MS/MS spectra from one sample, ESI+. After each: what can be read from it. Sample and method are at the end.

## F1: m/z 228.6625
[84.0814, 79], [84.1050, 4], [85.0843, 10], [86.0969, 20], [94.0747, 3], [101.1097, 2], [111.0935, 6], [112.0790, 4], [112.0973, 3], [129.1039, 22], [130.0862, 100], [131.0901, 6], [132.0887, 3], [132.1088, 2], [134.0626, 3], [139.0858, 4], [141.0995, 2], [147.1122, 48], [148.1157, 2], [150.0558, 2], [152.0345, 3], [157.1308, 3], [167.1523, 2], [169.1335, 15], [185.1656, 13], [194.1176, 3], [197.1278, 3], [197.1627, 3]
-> No annotation. RT 40 s.

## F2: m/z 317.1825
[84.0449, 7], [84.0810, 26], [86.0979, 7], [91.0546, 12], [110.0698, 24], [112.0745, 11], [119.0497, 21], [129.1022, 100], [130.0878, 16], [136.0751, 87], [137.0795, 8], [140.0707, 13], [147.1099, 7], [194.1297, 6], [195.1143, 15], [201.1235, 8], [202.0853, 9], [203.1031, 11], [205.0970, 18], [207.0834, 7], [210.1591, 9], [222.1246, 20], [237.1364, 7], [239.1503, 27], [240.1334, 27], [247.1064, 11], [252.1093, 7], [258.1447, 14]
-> Small ions: 140.0707 C7H10NO2+, 129.1022 C6H13N2O+, 91.0546 C7H7+, 84.0810 C5H10N+, 84.0449 C4H6NO+. Tentative formulas, best first: C13H25N4O5+ (score 0.11, explains 82%). RT 32 s.

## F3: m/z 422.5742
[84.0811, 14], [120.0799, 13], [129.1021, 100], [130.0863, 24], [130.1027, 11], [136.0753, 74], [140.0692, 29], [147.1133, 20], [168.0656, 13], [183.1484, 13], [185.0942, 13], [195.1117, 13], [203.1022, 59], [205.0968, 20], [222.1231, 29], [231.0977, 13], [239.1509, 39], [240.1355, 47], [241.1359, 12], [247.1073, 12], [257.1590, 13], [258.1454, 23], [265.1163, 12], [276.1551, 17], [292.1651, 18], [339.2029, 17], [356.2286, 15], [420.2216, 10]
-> Small ions: 168.0656 C8H10NO3+, 130.0863 C6H12NO2+, 120.0799 C8H10N+, 84.0811 C5H10N+. RT 33 s.

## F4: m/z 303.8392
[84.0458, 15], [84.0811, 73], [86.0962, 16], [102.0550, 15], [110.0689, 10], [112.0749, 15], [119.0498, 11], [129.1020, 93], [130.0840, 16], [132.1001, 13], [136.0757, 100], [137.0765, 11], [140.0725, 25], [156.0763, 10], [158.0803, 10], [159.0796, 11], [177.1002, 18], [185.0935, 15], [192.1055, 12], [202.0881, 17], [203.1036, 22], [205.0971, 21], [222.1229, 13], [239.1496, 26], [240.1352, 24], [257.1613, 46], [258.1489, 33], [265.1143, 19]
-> Small ions: 102.0550 C4H8NO2+, 86.0962 C5H12N+, 84.0811 C5H10N+. RT 24 s.

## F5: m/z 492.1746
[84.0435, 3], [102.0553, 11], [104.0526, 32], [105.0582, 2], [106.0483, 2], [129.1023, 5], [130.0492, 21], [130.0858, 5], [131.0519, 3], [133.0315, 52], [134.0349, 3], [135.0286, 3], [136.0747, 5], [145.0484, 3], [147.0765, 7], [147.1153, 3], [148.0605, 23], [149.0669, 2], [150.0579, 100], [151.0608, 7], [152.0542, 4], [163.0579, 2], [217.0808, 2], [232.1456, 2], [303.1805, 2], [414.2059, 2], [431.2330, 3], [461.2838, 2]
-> Small ions: 147.0765 C5H11N2O3+, 130.0492 C5H8NO3+, 129.1023 C6H13N2O+, 102.0553 C4H8NO2+. RT 21 s.

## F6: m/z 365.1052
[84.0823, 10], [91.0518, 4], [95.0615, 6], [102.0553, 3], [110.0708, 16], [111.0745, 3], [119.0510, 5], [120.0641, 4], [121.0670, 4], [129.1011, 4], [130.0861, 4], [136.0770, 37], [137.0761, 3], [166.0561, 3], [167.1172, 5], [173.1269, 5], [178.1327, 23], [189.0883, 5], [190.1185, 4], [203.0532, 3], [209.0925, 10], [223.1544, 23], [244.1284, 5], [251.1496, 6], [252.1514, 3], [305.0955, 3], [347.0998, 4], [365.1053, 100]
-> Small ions: 110.0708 C5H8N3+, 102.0553 C4H8NO2+. RT 47 s.

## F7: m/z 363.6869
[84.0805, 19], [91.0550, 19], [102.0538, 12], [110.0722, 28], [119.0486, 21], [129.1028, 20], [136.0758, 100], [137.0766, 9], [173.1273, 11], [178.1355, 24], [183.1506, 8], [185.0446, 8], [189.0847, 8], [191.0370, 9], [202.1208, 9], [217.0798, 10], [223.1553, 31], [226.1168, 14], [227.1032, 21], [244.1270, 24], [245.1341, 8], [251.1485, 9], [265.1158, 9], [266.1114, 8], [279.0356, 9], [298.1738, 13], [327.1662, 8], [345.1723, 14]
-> Small ions: 136.0758 C8H10NO+, 129.1028 C6H13N2O+, 91.0550 C7H7+, 84.0805 C5H10N+. RT 49 s.

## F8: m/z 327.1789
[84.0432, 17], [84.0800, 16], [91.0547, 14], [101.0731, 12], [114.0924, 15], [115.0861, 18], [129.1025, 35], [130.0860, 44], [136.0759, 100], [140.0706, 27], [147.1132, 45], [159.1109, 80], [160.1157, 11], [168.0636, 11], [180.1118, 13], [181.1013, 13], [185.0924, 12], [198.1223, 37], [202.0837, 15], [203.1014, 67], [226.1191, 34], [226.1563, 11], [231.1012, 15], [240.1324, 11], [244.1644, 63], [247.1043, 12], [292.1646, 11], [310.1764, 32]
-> Small ions: 140.0706 C7H10NO2+, 136.0759 C8H10NO+, 129.1025 C6H13N2O+, 115.0861 C5H11N2O+, 91.0547 C7H7+, 84.0800 C5H10N+. RT 39 s.

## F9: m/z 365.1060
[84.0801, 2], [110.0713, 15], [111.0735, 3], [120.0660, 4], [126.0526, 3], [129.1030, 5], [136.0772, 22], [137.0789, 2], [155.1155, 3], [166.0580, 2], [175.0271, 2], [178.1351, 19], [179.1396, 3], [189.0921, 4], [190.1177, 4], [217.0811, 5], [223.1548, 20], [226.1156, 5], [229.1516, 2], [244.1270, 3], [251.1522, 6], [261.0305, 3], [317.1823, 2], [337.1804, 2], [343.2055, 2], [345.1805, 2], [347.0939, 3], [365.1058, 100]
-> Small ions: 129.1030 C6H13N2O+, 120.0660 C4H10NO3+, 84.0801 C5H10N+. RT 46 s.

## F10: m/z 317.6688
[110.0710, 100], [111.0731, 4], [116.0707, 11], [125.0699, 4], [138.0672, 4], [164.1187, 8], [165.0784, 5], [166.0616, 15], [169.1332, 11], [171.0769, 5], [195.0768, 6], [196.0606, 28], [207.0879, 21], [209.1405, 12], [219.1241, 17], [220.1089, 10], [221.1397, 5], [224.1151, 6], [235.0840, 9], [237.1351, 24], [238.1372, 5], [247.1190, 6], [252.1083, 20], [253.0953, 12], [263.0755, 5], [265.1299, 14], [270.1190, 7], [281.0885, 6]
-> Small ions: 116.0707 C5H10NO2+, 110.0710 C5H8N3+. RT 25 s.

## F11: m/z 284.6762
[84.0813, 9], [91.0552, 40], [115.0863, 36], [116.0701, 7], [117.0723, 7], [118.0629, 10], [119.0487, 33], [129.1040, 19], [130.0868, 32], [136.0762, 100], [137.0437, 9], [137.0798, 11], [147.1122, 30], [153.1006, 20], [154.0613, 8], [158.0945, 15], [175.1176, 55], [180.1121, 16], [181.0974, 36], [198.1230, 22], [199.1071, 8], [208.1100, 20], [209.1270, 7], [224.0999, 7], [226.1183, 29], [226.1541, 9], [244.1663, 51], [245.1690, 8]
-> Small ions: 84.0813 C5H10N+. RT 27 s.

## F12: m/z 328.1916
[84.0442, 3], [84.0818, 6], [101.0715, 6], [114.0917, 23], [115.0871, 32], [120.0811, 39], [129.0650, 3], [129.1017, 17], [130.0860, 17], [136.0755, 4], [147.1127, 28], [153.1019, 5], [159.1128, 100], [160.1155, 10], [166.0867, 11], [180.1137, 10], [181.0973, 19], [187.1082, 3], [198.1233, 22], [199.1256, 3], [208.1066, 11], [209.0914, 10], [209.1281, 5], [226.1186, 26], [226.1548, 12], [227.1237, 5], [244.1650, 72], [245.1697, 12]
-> Small ions: 147.1127 C6H15N2O2+, 120.0811 C8H10N+, 115.0871 C5H11N2O+, 114.0917 C6H12NO+, 101.0715 C4H9N2O+. RT 30 s.

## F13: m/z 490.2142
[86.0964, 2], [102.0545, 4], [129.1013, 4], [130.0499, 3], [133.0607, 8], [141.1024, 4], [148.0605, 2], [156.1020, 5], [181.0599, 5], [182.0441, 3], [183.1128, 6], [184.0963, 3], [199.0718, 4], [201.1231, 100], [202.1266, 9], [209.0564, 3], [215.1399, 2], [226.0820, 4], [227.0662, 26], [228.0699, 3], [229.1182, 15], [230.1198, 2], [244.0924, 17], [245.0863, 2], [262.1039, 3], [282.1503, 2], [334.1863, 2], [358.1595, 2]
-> Not annotated. RT 27 s.

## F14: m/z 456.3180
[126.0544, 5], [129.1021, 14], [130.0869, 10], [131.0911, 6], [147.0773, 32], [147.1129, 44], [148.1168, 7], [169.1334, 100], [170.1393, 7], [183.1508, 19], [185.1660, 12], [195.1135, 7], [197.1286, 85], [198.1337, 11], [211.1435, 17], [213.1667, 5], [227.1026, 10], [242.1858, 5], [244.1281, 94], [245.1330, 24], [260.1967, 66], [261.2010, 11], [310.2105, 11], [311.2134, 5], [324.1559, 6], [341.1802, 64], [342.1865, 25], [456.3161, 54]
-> Ion formula probably C22H42N5O5+. RT 44 s.
Annotated peaks: m/z 126.0544 C6H8NO2+ | m/z 129.1021 C6H13N2O+ | m/z 130.0869 C6H12NO2+ | m/z 147.0773 C5H11N2O3+ | m/z 147.1129 C6H15N2O2+ | m/z 169.1334 C9H17N2O+ | m/z 195.1135 C10H15N2O2+ | m/z 197.1286 C10H17N2O2+ | m/z 211.1435 C11H19N2O2+ | m/z 227.1026 C10H15N2O4+ | m/z 242.1858 C12H24N3O2+ | m/z 244.1281 C10H18N3O4+ | m/z 260.1967 C12H26N3O3+ | m/z 341.1802 C15H25N4O5+ | m/z 456.3161 C22H42N5O5+ precursor

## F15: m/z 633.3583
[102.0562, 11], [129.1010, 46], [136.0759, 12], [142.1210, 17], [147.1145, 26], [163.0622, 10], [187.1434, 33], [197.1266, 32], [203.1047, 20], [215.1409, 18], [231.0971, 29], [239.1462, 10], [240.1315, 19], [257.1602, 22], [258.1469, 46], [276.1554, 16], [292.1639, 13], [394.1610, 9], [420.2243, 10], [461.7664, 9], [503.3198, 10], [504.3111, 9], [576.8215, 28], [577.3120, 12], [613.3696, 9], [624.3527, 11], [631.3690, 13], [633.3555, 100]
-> Small ions: 136.0759 C8H10NO+. RT 35 s.

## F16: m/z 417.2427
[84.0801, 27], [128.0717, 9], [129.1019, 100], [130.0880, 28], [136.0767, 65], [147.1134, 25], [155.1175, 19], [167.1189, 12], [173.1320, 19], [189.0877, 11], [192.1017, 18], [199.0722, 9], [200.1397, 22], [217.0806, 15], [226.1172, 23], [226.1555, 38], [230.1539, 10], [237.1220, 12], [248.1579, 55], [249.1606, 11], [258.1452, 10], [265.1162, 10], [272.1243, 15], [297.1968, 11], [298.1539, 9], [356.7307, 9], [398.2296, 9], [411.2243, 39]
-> Small ions: 173.1320 C13H17+, 84.0801 C5H10N+. RT 41 s.

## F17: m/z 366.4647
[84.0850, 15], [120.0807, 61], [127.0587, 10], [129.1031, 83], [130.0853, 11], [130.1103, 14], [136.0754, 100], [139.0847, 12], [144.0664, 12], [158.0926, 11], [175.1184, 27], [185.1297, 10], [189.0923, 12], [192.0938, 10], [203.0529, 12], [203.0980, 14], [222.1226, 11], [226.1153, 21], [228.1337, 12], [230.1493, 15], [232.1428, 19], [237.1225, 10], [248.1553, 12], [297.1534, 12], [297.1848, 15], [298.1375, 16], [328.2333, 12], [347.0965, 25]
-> Small ions: 129.1031 C6H13N2O+, 120.0807 C8H10N+. RT 35 s.

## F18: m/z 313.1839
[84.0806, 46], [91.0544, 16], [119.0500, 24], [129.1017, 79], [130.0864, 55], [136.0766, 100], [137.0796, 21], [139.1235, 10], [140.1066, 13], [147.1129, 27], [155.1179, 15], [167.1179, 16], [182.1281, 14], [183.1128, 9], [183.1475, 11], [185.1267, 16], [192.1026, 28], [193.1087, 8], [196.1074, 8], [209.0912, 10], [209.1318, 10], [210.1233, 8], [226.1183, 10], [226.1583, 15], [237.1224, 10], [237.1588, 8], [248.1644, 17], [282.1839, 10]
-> Small ions: 155.1179 C8H15N2O+, 147.1129 C6H15N2O2+, 139.1235 C8H15N2+, 130.0864 C6H12NO2+, 91.0544 C7H7+, 84.0806 C5H10N+. RT 44 s.

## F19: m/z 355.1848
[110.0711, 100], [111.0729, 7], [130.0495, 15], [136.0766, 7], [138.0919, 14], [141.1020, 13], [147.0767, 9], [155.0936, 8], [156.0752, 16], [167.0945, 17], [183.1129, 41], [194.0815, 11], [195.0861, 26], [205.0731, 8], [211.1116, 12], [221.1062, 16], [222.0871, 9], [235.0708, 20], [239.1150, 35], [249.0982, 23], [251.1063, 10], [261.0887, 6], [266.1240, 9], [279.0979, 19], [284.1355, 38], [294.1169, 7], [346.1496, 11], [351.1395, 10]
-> Small ions: 138.0919 C8H12NO+, 130.0495 C5H8NO3+, 110.0711 C5H8N3+. RT 27 s.

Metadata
Organism or sample type: Homo sapiens
Acquired on: maXis
Sample metadata: method: positive ESI, C18 RP-UPLC, maXis Impact, 10 uL injection; extract: methanol-water (4:1); clinical group: healthy; material: breast milk
MassIVE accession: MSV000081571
